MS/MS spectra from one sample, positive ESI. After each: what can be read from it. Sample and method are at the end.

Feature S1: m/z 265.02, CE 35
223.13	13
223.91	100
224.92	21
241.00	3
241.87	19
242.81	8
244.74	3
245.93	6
Reads as inorganic or metal-containing ion. Retention 50.3 min.

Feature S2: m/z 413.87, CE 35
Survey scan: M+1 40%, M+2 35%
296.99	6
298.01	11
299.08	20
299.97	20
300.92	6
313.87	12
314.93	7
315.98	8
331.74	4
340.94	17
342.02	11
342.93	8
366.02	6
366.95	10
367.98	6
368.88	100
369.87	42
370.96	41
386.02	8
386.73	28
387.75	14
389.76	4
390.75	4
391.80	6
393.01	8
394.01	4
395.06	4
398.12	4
Reads as inorganic or metal-containing ion. Retention 50.4 min.

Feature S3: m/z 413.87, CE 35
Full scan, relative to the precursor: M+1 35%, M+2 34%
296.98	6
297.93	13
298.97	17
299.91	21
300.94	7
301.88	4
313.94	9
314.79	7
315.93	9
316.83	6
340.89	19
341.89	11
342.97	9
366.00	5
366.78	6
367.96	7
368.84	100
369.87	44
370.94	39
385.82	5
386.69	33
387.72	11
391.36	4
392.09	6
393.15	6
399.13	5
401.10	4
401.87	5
Reads as inorganic or metal-containing ion. Retention 50.5 min.

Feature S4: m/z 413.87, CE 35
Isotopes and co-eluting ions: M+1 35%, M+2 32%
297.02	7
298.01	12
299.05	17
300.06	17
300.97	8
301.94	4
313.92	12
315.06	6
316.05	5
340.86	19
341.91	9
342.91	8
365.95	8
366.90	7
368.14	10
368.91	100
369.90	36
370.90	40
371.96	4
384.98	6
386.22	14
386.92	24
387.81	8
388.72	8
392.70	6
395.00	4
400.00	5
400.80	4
Reads as inorganic or metal-containing ion. Retention 50.5 min.

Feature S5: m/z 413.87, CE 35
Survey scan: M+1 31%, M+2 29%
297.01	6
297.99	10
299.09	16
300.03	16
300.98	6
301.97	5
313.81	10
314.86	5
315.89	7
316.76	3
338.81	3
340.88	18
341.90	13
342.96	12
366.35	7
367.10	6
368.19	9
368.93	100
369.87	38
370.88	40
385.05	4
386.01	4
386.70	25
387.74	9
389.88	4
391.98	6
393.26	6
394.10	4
Reads as inorganic or metal-containing ion. Retention 50.6 min.

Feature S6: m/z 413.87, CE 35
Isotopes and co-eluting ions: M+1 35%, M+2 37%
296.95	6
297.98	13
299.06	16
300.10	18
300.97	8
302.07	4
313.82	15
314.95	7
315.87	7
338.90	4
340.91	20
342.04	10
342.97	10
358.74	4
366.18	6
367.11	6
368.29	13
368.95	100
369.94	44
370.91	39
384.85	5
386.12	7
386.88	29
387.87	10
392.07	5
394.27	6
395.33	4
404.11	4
Reads as inorganic or metal-containing ion. Retention 50.6 min.

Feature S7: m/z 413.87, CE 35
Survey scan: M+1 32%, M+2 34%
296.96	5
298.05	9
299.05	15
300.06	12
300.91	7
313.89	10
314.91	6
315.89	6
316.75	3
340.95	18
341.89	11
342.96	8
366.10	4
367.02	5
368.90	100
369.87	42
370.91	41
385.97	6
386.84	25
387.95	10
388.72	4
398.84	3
Reads as inorganic or metal-containing ion. Retention 50.7 min.

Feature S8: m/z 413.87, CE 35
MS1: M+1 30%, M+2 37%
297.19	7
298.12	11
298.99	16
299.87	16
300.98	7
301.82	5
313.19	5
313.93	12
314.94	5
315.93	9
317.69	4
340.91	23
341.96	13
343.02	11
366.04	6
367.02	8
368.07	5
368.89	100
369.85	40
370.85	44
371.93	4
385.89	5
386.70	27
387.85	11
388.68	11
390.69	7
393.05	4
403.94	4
Reads as inorganic or metal-containing ion. Retention 50.7 min.

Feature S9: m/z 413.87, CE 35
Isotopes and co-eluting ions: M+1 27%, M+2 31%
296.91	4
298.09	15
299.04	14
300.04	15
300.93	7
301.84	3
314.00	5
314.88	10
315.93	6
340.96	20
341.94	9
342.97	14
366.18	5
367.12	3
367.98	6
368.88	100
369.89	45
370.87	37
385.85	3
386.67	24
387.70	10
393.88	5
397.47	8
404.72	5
Reads as inorganic or metal-containing ion. Retention 50.9 min.

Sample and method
Listed for the study as a whole: Lotus japonicus, blank sample
Mass spectrometer: LTQ-FT (Thermo Fisher Scientific)
Sample: ecotype: MG-20; tissue: flower; organism: Lotus japonicus
Project: Lotus japonicus flower metabolite analysis
Accession: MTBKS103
